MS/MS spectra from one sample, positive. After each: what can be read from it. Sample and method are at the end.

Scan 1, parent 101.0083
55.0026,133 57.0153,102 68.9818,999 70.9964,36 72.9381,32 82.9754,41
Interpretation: Precursor loses CH4O to 68.9818, CH2O2 to 55.0026. No confident formula. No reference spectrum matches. Retention 16.8 min.

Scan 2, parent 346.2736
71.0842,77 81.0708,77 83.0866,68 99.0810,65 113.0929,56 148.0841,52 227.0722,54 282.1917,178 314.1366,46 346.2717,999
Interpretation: Best ion formula, uncertain: C20H37NNaO2+. This ion alone may not settle the call. Retention 16.8 min.

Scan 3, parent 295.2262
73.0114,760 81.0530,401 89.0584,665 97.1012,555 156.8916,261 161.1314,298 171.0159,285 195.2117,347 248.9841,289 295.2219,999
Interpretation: Best ion formula, uncertain: C16H32NaO3+. This ion alone may not settle the call. Retention 16.8 min.

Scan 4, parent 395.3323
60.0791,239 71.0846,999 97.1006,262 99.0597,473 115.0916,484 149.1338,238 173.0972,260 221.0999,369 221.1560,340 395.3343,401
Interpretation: No confident formula. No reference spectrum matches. Retention 16.8 min.

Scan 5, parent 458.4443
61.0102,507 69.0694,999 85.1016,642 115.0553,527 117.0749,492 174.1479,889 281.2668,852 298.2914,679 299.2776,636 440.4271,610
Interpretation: No confident formula. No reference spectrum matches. Retention 16.9 min.

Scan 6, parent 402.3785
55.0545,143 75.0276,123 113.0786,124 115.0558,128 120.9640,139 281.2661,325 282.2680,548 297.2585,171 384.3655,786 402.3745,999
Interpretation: Precursor loses H2O to 384.3655. No confident formula. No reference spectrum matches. Retention 16.9 min.

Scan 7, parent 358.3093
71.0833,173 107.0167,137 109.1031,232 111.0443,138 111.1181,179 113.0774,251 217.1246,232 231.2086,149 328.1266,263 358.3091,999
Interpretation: Best ion formula, uncertain: C22H41NNaO+. This ion alone may not settle the call. Retention 16.9 min.

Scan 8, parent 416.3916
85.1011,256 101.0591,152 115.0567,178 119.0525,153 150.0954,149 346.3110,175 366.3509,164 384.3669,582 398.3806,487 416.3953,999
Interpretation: Precursor loses H2O to 398.3806. Formula candidates: C25H54NOS+, score 0.08. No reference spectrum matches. Retention 16.9 min.

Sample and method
Instrument: 6545 Q-TOF LC/MS
Study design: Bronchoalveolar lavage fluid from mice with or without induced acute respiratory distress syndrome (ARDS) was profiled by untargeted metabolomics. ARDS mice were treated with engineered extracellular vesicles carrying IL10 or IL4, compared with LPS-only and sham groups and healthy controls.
Run type: pooled QC
Data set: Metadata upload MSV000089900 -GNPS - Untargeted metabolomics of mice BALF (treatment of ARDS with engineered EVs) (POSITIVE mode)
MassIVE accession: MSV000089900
